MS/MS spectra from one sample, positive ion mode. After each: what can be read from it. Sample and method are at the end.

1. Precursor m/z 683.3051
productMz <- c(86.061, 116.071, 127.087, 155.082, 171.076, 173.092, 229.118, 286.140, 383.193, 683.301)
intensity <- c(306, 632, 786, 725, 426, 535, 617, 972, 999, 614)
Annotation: Small ions: 173.092 C7H13N2O3+, 171.076 C7H11N2O3+, 155.082 C7H11N2O2+, 127.087 C6H11N2O+, 116.071 C5H10NO2+, 86.061 C4H8NO+. It comes off at 70 s.

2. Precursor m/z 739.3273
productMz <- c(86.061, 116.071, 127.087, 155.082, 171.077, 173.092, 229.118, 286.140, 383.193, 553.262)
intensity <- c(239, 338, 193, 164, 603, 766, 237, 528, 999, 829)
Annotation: C31H47N8O13+; most likely C31H46N8O13 as [M+H]+. No structure assigned. (p = 0.74). It comes off at 73 s.
Peak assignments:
86.061 = C4H8NO+
116.071 = C5H10NO2+
127.087 = C6H11N2O+
155.082 = C7H11N2O2+
171.077 = C7H11N2O3+
173.092 = C7H13N2O3+
229.118 = C10H17N2O4+
286.140 = C12H20N3O5+

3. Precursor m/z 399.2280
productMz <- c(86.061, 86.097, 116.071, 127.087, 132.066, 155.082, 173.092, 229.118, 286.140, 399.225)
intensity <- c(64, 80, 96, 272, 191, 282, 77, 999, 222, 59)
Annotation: Ranked ion formulas (unconfirmed): C23H31N2O4+ 0.66. The first would be C23H30N2O4 as [M+H]+. Assuming C23H31N2O4+: assigned ions: 229.118 C10H17N2O4+, 173.092 C7H13N2O3+, 155.082 C7H11N2O2+, 132.066 C5H10NO3+, 127.087 C6H11N2O+, 116.071 C5H10NO2+, 86.097 C5H12N+, 86.061 C4H8NO+. It comes off at 64 s.

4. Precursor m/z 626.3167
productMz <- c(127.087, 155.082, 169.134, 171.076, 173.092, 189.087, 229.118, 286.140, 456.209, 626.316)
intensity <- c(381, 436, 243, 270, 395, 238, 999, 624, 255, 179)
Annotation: C27H44N7O10+; most likely C27H43N7O10 as [M+H]+. No structure assigned. A better scan would help confirm this. (p = 0.75). It comes off at 75 s.
Possible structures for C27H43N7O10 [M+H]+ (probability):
CC(C)C(N)C(=O)NCC(=O)N1CCCC1C(=O)N1CC(O)CC1C(=O)NCC(=O)N1CCCC1C(=O)NC(CO)C(=O)O (in silico), p=0.13
none of these, p=0.87
Peak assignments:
127.087 = C6H11N2O+
155.082 = C7H11N2O2+
169.134 = C9H17N2O+
171.076 = C7H11N2O3+
173.092 = C7H13N2O3+
189.087 = C7H13N2O4+
229.118 = C10H17N2O4+
286.140 = C12H20N3O5+
456.209 = C19H30N5O8+
626.316 = precursor

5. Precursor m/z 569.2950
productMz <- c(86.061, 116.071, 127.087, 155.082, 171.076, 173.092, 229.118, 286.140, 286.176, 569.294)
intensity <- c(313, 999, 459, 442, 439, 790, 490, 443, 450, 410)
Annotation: C25H41N6O9+; most likely C25H40N6O9 as [M+H]+. No structure assigned. A better scan would help confirm this. (p = 0.77). It comes off at 74 s.
Peak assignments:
86.061 = C4H8NO+
116.071 = C5H10NO2+
127.087 = C6H11N2O+
155.082 = C7H11N2O2+
171.076 = C7H11N2O3+
173.092 = C7H13N2O3+
229.118 = C10H17N2O4+
286.140 = C12H20N3O5+
286.176 = C13H24N3O4+
569.294 = precursor

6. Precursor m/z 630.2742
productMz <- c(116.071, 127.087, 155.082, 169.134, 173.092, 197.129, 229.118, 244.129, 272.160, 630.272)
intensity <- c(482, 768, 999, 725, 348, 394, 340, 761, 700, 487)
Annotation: C25H40N7O12+; most likely C25H39N7O12 as [M+H]+. No structure assigned. A better scan would help confirm this. (p = 0.84). It comes off at 68 s.
Peak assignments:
116.071 = C5H10NO2+
127.087 = C6H11N2O+
155.082 = C7H11N2O2+
169.134 = C9H17N2O+
173.092 = C7H13N2O3+
197.129 = C10H17N2O2+
229.118 = C10H17N2O4+
244.129 = C10H18N3O4+
272.160 = C12H22N3O4+
630.272 = precursor

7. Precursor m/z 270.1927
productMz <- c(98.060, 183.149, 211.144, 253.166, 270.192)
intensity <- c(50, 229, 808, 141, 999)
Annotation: [M+H]+ of C12H23N5O2; a weak lead is cyclo(L-Leu-Arg), CC(C)CC1NC(=O)C(CCCNC(=N)N)NC1=O or something close to it. (p = 0.51). It comes off at 62 s.
Possible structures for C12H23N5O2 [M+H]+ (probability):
cyclo(L-Leu-Arg), CC(C)CC1NC(=O)C(CCCNC(=N)N)NC1=O, p=0.36
CCC(C)C1NC(=O)C(CCCNC(=N)N)NC1=O (in silico), p=0.08
none of these, p=0.56
Peak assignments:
98.060 = C5H8NO+
183.149 = C10H19N2O+ (loss of C2H5N3O)
211.144 = C11H19N2O2+ (loss of CH5N3)
253.166 = C12H21N4O2+ (loss of NH3)
270.192 = precursor

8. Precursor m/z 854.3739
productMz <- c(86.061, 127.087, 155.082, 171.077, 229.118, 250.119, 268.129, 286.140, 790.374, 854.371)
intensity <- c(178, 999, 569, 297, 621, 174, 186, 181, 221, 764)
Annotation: [M+H]+ of C36H55N9O13S; a weak lead is CSCCC(NC(=O)C1CC(O)CN1C(=O)CNC(=O)C1CCCN1C(=O)C1CC(O)CN1)C(=O)NCC(=O)N1CC(O)CC1C(=O)N1CCCC1C(=O)NCC(=O)O or something close to it. (p = 0.51). It comes off at 67 s.
Peak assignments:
86.061 = C4H8NO+
127.087 = C6H11N2O+
155.082 = C7H11N2O2+
171.077 = C7H11N2O3+
854.371 = precursor

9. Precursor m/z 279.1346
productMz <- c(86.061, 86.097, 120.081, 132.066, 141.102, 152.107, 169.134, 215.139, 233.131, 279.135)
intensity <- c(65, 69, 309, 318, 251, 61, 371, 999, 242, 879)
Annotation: C14H19N2O4+; most likely C14H18N2O4 as [M+H]+. No structure assigned. It comes off at 68 s.

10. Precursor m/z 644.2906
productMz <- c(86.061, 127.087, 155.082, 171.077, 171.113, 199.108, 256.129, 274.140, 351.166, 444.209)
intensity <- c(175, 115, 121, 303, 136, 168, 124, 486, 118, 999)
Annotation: Small ions: 171.077 C7H11N2O3+, 155.082 C7H11N2O2+, 127.087 C6H11N2O+, 86.061 C4H8NO+. It comes off at 66 s.

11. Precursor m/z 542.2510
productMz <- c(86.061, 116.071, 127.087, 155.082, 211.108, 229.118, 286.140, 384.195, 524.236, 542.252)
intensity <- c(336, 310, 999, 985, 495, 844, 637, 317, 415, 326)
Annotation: Small ions: 155.082 C7H11N2O2+, 127.087 C6H11N2O+, 116.071 C5H10NO2+, 86.061 C4H8NO+. It comes off at 64 s.

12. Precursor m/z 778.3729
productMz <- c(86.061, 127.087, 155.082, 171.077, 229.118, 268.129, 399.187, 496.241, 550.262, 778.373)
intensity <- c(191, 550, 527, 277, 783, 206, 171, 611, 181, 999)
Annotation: C34H52N9O12+; most likely C34H51N9O12 as [M+H]+. No structure assigned. (p = 0.73). It comes off at 74 s.
Peak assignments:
86.061 = C4H8NO+
127.087 = C6H11N2O+
155.082 = C7H11N2O2+
171.077 = C7H11N2O3+
229.118 = C10H17N2O4+
268.129 = C12H18N3O4+
778.373 = precursor

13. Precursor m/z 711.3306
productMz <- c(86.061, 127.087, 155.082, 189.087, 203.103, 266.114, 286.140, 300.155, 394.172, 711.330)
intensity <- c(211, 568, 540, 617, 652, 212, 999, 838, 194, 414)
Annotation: Ranked ion formulas (unconfirmed): C29H51N4O16+ 0.14. Small ions: 155.082 C7H11N2O2+, 127.087 C6H11N2O+, 86.061 C4H8NO+. It comes off at 71 s.

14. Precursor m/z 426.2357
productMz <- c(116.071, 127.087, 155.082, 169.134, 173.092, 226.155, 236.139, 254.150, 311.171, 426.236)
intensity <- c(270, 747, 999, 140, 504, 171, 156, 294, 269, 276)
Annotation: Likely CC(C)C(NC(=O)C1CCCN1C(=O)CN)C(=O)NCC(=O)N1CCCC1C(=O)O or a close isomer (C19H31N5O6, [M+H]+). (p = 0.74). It comes off at 74 s.
Possible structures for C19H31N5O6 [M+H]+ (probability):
CC(C)C(NC(=O)C1CCCN1C(=O)CN)C(=O)NCC(=O)N1CCCC1C(=O)O, p=0.74
none of these, p=0.26
Peak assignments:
116.071 = C5H10NO2+
127.087 = C6H11N2O+
155.082 = C7H11N2O2+
169.134 = C9H17N2O+
173.092 = C7H13N2O3+
226.155 = C11H20N3O2+
236.139 = C12H18N3O2+
254.150 = C12H20N3O3+
311.171 = C14H23N4O4+
426.236 = precursor

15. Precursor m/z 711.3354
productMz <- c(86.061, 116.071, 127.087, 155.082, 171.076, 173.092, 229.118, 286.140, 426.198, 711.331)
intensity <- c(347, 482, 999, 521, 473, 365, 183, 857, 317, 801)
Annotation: Best ion formula, uncertain: C30H47N8O12+. (p = 0.51). It comes off at 63 s.
Possible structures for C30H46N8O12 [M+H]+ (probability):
CC(O)C(NC(=O)CNC(=O)C1CC(O)CN1C(=O)C1CCCN1C(=O)CN)C(=O)N1CC(O)CC1C(=O)NCC(=O)N1CCCC1C(=O)O (in silico), p=0.10
none of these, p=0.90
Peak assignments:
86.061 = C4H8NO+
116.071 = C5H10NO2+
127.087 = C6H11N2O+
155.082 = C7H11N2O2+
171.076 = C7H11N2O3+
173.092 = C7H13N2O3+
229.118 = C10H17N2O4+
286.140 = C12H20N3O5+
711.331 = precursor

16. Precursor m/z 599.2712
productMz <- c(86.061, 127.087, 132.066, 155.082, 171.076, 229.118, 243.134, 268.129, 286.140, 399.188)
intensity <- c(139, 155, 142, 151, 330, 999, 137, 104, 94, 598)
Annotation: C25H39N6O11+; most likely C25H38N6O11 as [M+H]+. No structure assigned. (p = 0.81). It comes off at 62 s.
Peak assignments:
86.061 = C4H8NO+
127.087 = C6H11N2O+
132.066 = C5H10NO3+
155.082 = C7H11N2O2+
171.076 = C7H11N2O3+
229.118 = C10H17N2O4+
243.134 = C11H19N2O4+
268.129 = C12H18N3O4+
286.140 = C12H20N3O5+

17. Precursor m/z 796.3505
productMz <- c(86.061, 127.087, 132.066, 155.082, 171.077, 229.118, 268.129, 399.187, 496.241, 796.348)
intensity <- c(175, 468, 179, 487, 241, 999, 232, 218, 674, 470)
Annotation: Small ions: 171.077 C7H11N2O3+, 155.082 C7H11N2O2+, 132.066 C5H10NO3+, 127.087 C6H11N2O+, 86.061 C4H8NO+. It comes off at 63 s.

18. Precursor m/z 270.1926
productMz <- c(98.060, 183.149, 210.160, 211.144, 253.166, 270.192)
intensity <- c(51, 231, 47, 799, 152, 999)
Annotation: [M+H]+ of C12H23N5O2; a weak lead is cyclo(L-Leu-Arg), CC(C)CC1NC(=O)C(CCCNC(=N)N)NC1=O or something close to it. (p = 0.51). It comes off at 69 s.
Possible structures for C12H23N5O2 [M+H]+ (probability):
cyclo(L-Leu-Arg), CC(C)CC1NC(=O)C(CCCNC(=N)N)NC1=O, p=0.36
CCC(C)C1NC(=O)C(CCCNC(=N)N)NC1=O (in silico), p=0.08
none of these, p=0.56
Peak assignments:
98.060 = C5H8NO+
183.149 = C10H19N2O+ (loss of C2H5N3O)
210.160 = C11H20N3O+ (loss of CH4N2O)
211.144 = C11H19N2O2+ (loss of CH5N3)
253.166 = C12H21N4O2+ (loss of NH3)
270.192 = precursor

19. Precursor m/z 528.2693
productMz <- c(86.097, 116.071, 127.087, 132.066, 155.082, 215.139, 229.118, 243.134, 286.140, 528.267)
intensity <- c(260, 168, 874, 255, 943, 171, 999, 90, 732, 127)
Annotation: Ranked ion formulas (unconfirmed): C28H38N3O7+ 0.08. Small ions: 155.082 C7H11N2O2+, 132.066 C5H10NO3+, 127.087 C6H11N2O+, 116.071 C5H10NO2+, 86.097 C5H12N+. Possible markers: 86.097 (leucine or isoleucine immonium). It comes off at 69 s.

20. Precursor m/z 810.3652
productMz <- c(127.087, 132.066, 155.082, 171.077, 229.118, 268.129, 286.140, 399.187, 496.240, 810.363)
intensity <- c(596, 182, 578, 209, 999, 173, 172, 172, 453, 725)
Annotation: Best ion formula, uncertain: C34H52N9O14+. (p = 0.56). It comes off at 73 s.
Peak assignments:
127.087 = C6H11N2O+
132.066 = C5H10NO3+
155.082 = C7H11N2O2+
171.077 = C7H11N2O3+
229.118 = C10H17N2O4+
268.129 = C12H18N3O4+
286.140 = C12H20N3O5+
810.363 = precursor

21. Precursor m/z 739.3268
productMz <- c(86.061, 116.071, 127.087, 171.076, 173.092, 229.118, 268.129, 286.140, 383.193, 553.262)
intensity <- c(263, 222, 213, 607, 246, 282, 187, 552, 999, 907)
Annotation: C31H47N8O13+; most likely C31H46N8O13 as [M+H]+. No structure assigned. (p = 0.74). It comes off at 67 s.
Peak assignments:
86.061 = C4H8NO+
116.071 = C5H10NO2+
127.087 = C6H11N2O+
171.076 = C7H11N2O3+
173.092 = C7H13N2O3+
229.118 = C10H17N2O4+
268.129 = C12H18N3O4+
286.140 = C12H20N3O5+

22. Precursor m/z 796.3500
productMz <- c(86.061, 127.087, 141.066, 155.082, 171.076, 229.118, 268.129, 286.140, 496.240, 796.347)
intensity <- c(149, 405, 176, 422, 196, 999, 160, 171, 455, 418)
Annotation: Small ions: 171.076 C7H11N2O3+, 155.082 C7H11N2O2+, 141.066 C6H9N2O2+, 127.087 C6H11N2O+, 86.061 C4H8NO+. It comes off at 72 s.

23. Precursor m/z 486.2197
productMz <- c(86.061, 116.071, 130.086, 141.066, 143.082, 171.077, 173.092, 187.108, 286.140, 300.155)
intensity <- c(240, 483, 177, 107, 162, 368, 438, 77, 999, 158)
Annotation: Ranked ion formulas (unconfirmed): C20H32N5O9+ 0.14. Small ions: 173.092 C7H13N2O3+, 171.077 C7H11N2O3+, 143.082 C6H11N2O2+, 141.066 C6H9N2O2+, 130.086 C6H12NO2+, 116.071 C5H10NO2+, 86.061 C4H8NO+. It comes off at 64 s.

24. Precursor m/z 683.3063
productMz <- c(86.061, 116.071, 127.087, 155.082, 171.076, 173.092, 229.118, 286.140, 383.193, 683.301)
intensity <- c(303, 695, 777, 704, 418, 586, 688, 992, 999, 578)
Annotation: Small ions: 173.092 C7H13N2O3+, 171.076 C7H11N2O3+, 155.082 C7H11N2O2+, 127.087 C6H11N2O+, 116.071 C5H10NO2+, 86.061 C4H8NO+. It comes off at 71 s.

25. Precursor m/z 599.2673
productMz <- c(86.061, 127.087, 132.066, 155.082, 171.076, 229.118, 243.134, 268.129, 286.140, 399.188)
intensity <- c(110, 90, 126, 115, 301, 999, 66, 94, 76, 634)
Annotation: C25H39N6O11+; most likely C25H38N6O11 as [M+H]+. No structure assigned. (p = 0.81). It comes off at 69 s.
Peak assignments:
86.061 = C4H8NO+
127.087 = C6H11N2O+
132.066 = C5H10NO3+
155.082 = C7H11N2O2+
171.076 = C7H11N2O3+
229.118 = C10H17N2O4+
243.134 = C11H19N2O4+
268.129 = C12H18N3O4+
286.140 = C12H20N3O5+

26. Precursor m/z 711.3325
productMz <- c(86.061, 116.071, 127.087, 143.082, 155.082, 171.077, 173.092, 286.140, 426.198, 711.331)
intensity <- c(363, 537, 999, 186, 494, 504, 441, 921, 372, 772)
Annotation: Best ion formula, uncertain: C30H47N8O12+. (p = 0.51). It comes off at 60 s.
Possible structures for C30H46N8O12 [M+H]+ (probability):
CC(O)C(NC(=O)CNC(=O)C1CC(O)CN1C(=O)C1CCCN1C(=O)CN)C(=O)N1CC(O)CC1C(=O)NCC(=O)N1CCCC1C(=O)O (in silico), p=0.10
none of these, p=0.90
Peak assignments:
86.061 = C4H8NO+
116.071 = C5H10NO2+
127.087 = C6H11N2O+
143.082 = C6H11N2O2+
155.082 = C7H11N2O2+
171.077 = C7H11N2O3+
173.092 = C7H13N2O3+
286.140 = C12H20N3O5+
711.331 = precursor

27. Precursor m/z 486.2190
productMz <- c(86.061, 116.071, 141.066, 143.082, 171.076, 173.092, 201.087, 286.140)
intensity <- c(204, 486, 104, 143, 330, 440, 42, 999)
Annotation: Small ions: 173.092 C7H13N2O3+, 171.076 C7H11N2O3+, 143.082 C6H11N2O2+, 141.066 C6H9N2O2+, 116.071 C5H10NO2+, 86.061 C4H8NO+. It comes off at 70 s.

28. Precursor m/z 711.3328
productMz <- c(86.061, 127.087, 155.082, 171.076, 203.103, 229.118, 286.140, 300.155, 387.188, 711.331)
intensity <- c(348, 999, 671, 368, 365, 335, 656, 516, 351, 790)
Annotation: Ranked ion formulas (unconfirmed): C32H52N2NaO14+ 0.10. Small ions: 171.076 C7H11N2O3+, 155.082 C7H11N2O2+, 127.087 C6H11N2O+, 86.061 C4H8NO+. It comes off at 68 s.

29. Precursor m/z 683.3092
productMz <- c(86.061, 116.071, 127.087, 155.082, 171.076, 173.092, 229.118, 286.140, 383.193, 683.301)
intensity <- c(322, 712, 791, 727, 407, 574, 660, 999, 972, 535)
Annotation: Small ions: 173.092 C7H13N2O3+, 171.076 C7H11N2O3+, 155.082 C7H11N2O2+, 127.087 C6H11N2O+, 116.071 C5H10NO2+, 86.061 C4H8NO+. It comes off at 71 s.

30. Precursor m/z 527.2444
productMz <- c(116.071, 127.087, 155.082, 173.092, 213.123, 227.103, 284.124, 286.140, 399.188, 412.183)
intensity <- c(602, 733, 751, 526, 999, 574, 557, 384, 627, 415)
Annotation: Best ion formula, uncertain: C22H35N6O9+. A better scan would help confirm this. (p = 0.56). It comes off at 62 s.
Peak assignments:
116.071 = C5H10NO2+
127.087 = C6H11N2O+
155.082 = C7H11N2O2+
173.092 = C7H13N2O3+
213.123 = C10H17N2O3+
227.103 = C10H15N2O4+
284.124 = C12H18N3O5+
286.140 = C12H20N3O5+
399.188 = C17H27N4O7+
412.183 = C17H26N5O7+

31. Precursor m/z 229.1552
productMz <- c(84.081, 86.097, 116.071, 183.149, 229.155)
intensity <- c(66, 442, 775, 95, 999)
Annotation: [M+H]+ of C11H20N2O3; a weak lead is H-Ile-Pro-OH, CCC(C)C(N)C(=O)N1CCCC1C(=O)O or something close to it. Likely class: Carboxylic acids and derivatives. (p = 0.51). It comes off at 68 s.
Possible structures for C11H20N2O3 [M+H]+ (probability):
H-Ile-Pro-OH, CCC(C)C(N)C(=O)N1CCCC1C(=O)O, p=0.18
Leucylproline, CC(C)CC(N)C(=O)N1CCCC1C(=O)O, p=0.14
none of these, p=0.68
Peak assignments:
84.081 = C5H10N+
86.097 = C5H12N+
116.071 = C5H10NO2+
183.149 = C10H19N2O+ (loss of CH2O2)
229.155 = precursor

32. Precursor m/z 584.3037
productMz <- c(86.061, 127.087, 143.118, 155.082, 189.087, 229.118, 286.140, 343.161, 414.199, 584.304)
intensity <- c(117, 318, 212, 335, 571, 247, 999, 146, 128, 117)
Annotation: Best ion formula, uncertain: C25H42N7O9+. (p = 0.70). It comes off at 75 s.
Peak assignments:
86.061 = C4H8NO+
127.087 = C6H11N2O+
143.118 = C7H15N2O+
155.082 = C7H11N2O2+
189.087 = C7H13N2O4+
229.118 = C10H17N2O4+
286.140 = C12H20N3O5+
343.161 = C14H23N4O6+
414.199 = C17H28N5O7+
584.304 = precursor

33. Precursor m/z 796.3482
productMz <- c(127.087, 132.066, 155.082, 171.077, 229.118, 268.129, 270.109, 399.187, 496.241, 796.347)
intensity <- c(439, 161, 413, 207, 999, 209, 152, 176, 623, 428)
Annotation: Small ions: 171.077 C7H11N2O3+, 155.082 C7H11N2O2+, 132.066 C5H10NO3+, 127.087 C6H11N2O+. It comes off at 64 s.

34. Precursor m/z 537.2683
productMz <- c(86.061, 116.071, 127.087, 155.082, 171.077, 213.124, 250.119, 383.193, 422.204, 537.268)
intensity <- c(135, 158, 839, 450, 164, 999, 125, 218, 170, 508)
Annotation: C24H37N6O8+; most likely C24H36N6O8 as [M+H]+. No structure assigned. (p = 1.00). It comes off at 62 s.
Possible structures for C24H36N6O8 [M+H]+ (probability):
NCC(=O)N1CCCC1C(=O)N1CC(O)CC1C(=O)NCC(=O)N1CCCC1C(=O)N1CC(O)CC1C=O, p=0.30
none of these, p=0.70
Peak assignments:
86.061 = C4H8NO+
116.071 = C5H10NO2+
127.087 = C6H11N2O+
155.082 = C7H11N2O2+
171.077 = C7H11N2O3+
213.124 = C10H17N2O3+
250.119 = C12H16N3O3+
383.193 = C17H27N4O6+
422.204 = C19H28N5O6+
537.268 = precursor

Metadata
Organism or sample type: Alteromonas
Instrument: Q Exactive
Medium: iron-supplemented medium
Extract: PPL SPE, acidified to pH 2
Method: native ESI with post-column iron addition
Genotype: wild type
Dataset: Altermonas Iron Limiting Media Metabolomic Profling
